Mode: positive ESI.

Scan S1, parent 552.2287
vs [over 60%]: 203.0903 [C9H15O5+]
s [25 to 60%]: 136.0604 [C4H10NO4+]
m [5 to 25%]: 110.0581; 120.0634; 127.0730; 137.0636; 155.0681; 159.0613; 187.0586; 188.0635; 212.0915 [C10H14NO4+]; 233.1058; 301.1469 [C21H19NO+•]; 306.1079; 322.1295; 333.1642; 448.8860; 550.2574
Annotation: Tentative composition C23H38NO14+. This scan alone may not settle the call. Retention 2.1 min.

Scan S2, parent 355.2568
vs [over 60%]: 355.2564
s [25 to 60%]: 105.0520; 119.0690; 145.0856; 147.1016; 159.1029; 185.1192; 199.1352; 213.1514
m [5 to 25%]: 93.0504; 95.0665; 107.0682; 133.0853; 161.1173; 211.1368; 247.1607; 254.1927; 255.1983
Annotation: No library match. No formula scored well. Retention 4.6 min.

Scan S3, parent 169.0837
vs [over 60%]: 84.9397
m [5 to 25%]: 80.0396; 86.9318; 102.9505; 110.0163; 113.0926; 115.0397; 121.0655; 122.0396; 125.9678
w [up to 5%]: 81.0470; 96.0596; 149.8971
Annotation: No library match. No formula scored well. Retention 4.1 min.

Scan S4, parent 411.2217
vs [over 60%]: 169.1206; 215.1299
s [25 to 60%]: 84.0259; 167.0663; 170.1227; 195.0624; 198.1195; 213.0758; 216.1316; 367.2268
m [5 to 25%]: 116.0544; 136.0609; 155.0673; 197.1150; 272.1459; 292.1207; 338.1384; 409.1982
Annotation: Tentative composition C23H28FN4O2+. This scan alone may not settle the call. Retention 3.0 min.

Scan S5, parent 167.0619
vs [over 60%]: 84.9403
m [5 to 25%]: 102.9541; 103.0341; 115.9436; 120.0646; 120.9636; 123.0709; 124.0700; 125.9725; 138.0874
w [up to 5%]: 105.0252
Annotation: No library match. No formula scored well. Losses from the precursor: CO2 to 123.0709. Fragments with one fitting formula: 120.0646 C4H10NO3+. Retention 5.3 min.

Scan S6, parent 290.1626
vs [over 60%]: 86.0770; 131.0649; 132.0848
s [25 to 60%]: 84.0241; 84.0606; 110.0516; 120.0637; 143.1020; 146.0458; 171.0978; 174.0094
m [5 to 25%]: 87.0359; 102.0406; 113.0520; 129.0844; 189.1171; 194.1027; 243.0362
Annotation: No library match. No formula scored well. Retention 2.0 min.

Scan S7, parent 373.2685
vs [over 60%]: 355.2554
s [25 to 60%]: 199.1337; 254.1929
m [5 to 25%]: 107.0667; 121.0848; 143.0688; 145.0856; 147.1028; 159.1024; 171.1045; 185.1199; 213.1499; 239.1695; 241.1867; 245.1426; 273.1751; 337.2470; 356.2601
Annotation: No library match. No formula scored well. Losses from the precursor: 2 H2O to 337.2470. Fragments with one fitting formula: 159.1024 C8H15O3+. Retention 4.6 min.

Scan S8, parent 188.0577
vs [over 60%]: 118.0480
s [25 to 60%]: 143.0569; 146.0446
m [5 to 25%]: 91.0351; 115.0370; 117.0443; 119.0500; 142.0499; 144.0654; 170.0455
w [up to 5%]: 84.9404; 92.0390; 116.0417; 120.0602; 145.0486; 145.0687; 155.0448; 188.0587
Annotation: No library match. No formula scored well. Fragments with one fitting formula: 117.0443 C7H5N2+. Retention 1.9 min.

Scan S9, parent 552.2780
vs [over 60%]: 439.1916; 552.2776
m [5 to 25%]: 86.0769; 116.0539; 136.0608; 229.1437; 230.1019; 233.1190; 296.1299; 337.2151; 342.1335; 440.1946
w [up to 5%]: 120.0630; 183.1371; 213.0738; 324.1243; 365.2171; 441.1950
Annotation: Tentative composition C27H39N5NaO6+. This scan alone may not settle the call. Retention 2.9 min.

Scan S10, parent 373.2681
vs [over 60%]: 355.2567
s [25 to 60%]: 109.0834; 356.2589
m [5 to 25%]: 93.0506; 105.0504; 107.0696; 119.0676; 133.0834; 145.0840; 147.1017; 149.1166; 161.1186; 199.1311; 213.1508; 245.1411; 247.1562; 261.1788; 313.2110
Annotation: Tentative composition C19H37N2O5+. This scan alone may not settle the call. Some main peaks are unassigned, so the spectrum may be mixed. Retention 5.5 min.

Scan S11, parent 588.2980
vs [over 60%]: 187.0951; 202.0706 [C8H12NO5+]; 285.1100 [C13H13N6O2+]; 303.1211
m [5 to 25%]: 155.1028; 157.0471; 174.0748; 185.0426; 188.1027 [C7H14N3O3+]; 198.0758 [C9H12NO4+]; 203.0724; 257.1163 [C16H17O3+]; 259.0960 [C15H15O4+]; 268.0816; 275.1266; 286.1102; 286.1672 [C15H20N5O+]; 384.1812
Annotation: Ion C24H42N7O10+, likely [M+H]+ of C24H41N7O10; structure open. Class: Carboxylic acids and derivatives. This scan alone may not settle the call. Retention 2.0 min.

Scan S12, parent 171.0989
vs [over 60%]: 115.0366 [C3H8NaO3+]
m [5 to 25%]: 84.9408; 116.0408; 142.0519
w [up to 5%]: 86.0189; 88.9347; 88.9604; 98.0773; 103.0355; 107.0449; 110.9573; 115.1138; 118.0503; 122.0018; 139.0302; 142.1059; 143.0525; 144.0567
Annotation: Ion C7H16NaO3+, likely [M+Na]+ of C7H16O3; structure open. Retention 2.0 min.
Ranked candidates for C7H16O3 [M+Na]+: 3-[(2-methylpropan-2-yl)oxy]propane-1,2-diol, CC(C)(C)OCC(O)CO: 0.29; 2-[(2-methylpropan-2-yl)oxy]propane-1,3-diol, CC(C)(C)OC(CO)CO: 0.06; none of these: 0.65

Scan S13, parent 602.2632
vs [over 60%]: 217.1237
s [25 to 60%]: 86.0768; 120.0624; 245.1188; 340.1262 [C13H18N5O6+]
m [5 to 25%]: 102.0350; 116.0533 [C5H10NS+]; 167.0695 [C9H11O3+]; 173.1131; 181.0910 [C10H15NS+•]; 212.0869 [C5H14N3O6+]; 218.1228; 263.1265; 284.1136; 337.2200; 351.1707; 365.2230; 461.1978
Annotation: Ion C29H40N5O7S+, likely [M+H]+ of C29H39N5O7S; structure open. This scan alone may not settle the call. Retention 3.2 min.
Ranked candidates for C29H39N5O7S [M+H]+: CSCCC(NC(=O)C1CCC(=O)N1)C(=O)N1CCCC1C(=O)NC(Cc1ccccc1)C(=O)N1CCCC1C(=O)O (in silico): 0.18; none of these: 0.82

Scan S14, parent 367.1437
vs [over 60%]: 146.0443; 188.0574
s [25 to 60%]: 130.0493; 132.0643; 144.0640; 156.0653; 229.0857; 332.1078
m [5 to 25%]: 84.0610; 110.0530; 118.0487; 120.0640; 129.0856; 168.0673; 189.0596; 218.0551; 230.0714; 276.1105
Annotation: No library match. Formula candidates: C16H23N4O4S+ 0.43. Losses from the precursor: H2O + NH3 to 332.1078. Fragments with one fitting formula: 130.0493 C5H8NO3+. Retention 1.8 min.

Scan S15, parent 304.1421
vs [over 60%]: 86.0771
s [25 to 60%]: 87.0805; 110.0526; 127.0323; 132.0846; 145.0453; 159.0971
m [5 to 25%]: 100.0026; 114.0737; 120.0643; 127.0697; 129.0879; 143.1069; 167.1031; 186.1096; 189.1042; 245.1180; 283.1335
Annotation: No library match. No formula scored well. Fragments with one fitting formula: 143.1069 C8H15O2+, 100.0026 C3H2NO3+. Retention 1.8 min.

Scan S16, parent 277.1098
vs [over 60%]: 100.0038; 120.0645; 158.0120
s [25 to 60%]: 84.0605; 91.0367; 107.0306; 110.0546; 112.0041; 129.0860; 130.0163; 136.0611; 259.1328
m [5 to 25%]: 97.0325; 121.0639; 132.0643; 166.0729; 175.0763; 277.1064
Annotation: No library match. No formula scored well. Fragments with one fitting formula: 120.0645 C4H10NO3+. Retention 2.1 min.

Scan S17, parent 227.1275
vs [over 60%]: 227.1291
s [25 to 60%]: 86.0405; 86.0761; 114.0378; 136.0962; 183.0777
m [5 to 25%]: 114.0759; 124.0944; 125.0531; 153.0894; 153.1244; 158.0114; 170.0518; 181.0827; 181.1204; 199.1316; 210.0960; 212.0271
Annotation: Tentative composition C12H19O4+. The call may need more than this one scan. Some main peaks are unassigned, so the spectrum may be mixed. Retention 2.5 min.

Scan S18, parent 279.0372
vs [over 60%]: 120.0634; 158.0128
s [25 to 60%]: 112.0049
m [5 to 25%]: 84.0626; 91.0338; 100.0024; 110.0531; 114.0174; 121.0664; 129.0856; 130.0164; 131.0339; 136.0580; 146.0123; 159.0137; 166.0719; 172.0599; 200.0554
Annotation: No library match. No formula scored well. Fragments with one fitting formula: 100.0024 C3H2NO3+. Retention 2.1 min.

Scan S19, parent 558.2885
vs [over 60%]: 171.0620
s [25 to 60%]: 86.0378; 129.0881; 130.0342; 143.0654; 147.0619; 155.0680; 247.1017; 284.1511 [C15H18N5O+]; 412.2196 [C18H30N5O6+]; 417.1662; 430.2283 [C18H32N5O7+]
m [5 to 25%]: 84.0621; 172.0648; 188.0571 [C8H6N5O+]; 188.0910 [C8H14NO4+]; 260.1522 [C15H20N2O2+•]; 299.1275
Annotation: Ion C23H40N7O9+, likely [M+H]+ of C23H39N7O9; structure open. Class: Carboxylic acids and derivatives. This scan alone may not settle the call. Retention 2.1 min.

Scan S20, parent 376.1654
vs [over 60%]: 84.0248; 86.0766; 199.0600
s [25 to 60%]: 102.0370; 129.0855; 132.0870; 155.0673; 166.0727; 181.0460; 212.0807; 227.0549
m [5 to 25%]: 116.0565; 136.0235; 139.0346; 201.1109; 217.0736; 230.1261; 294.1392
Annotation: Tentative composition C19H23FN3O4+. This scan alone may not settle the call. Retention 1.8 min.

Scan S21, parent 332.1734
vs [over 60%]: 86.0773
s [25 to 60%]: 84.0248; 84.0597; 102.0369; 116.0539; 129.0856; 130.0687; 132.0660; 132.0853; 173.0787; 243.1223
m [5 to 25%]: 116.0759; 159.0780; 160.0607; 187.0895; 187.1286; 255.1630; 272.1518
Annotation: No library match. No formula scored well. Losses from the precursor: C2H4O2 to 272.1518. Fragments with one fitting formula: 132.0660 C5H10NO3+. Retention 2.2 min.

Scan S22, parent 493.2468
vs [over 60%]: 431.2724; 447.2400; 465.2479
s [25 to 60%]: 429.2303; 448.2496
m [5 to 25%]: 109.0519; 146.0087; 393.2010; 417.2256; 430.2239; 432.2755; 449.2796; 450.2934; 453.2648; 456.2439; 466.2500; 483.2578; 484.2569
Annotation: Tentative composition C27H33N4O5+. This scan alone may not settle the call. Retention 4.8 min.

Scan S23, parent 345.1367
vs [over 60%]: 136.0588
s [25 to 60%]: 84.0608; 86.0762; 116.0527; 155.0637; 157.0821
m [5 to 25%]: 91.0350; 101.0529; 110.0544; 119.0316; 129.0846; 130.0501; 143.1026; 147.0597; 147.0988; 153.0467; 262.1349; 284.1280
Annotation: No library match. No formula scored well. Fragments with one fitting formula: 130.0501 C5H8NO3+. Retention 2.2 min.

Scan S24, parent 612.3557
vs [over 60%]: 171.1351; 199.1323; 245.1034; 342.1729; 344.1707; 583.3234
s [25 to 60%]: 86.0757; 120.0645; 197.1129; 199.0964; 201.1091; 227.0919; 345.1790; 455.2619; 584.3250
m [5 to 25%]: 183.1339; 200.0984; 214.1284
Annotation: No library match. No formula scored well. Losses from the precursor: C2H4 to 584.3250. Fragments with one fitting formula: 120.0645 C4H10NO3+. Retention 3.3 min.

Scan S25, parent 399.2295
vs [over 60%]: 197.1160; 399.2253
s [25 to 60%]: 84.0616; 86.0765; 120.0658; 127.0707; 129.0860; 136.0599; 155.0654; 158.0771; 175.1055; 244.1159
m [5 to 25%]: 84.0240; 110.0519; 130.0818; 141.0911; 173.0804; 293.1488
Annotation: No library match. No formula scored well. Fragments with one fitting formula: 120.0658 C4H10NO3+. Retention 1.9 min.

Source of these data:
MS platform: maXis
Preparation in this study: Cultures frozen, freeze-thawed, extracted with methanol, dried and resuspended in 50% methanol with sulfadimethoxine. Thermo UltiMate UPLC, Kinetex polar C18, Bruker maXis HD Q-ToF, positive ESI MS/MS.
Strain: Propionibacterium acnes HL030PA1
Extract: methanol
Run type: medium control
Time: 72 h anaerobic incubation
Method: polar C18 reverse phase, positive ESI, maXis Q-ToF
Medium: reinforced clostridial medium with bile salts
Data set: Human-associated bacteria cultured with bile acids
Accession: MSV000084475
